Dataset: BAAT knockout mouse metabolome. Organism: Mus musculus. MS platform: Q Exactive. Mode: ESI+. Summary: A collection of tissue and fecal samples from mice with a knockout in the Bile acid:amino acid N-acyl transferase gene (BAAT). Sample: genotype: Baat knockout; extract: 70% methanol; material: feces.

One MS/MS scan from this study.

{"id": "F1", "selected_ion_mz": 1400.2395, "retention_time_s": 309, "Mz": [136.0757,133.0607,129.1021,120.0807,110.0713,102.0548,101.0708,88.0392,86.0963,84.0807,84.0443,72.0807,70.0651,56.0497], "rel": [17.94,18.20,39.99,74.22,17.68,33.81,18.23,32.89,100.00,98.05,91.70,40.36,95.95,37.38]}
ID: Fragments with one fitting formula: 110.0713 C5H8N3+, 102.0548 C4H8NO2+, 101.0708 C4H9N2O+, 88.0392 C3H6NO2+, 86.0963 C5H12N+, 84.0807 C5H10N+, 84.0443 C4H6NO+, 72.0807 C4H10N+, 70.0651 C4H8N+, 56.0497 C3H6N+. Possible markers: 110.0713 (histidine immonium), 86.0963 (leucine or isoleucine immonium), 84.0807 (lysine or pipecolate immonium). No formula scored well. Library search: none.
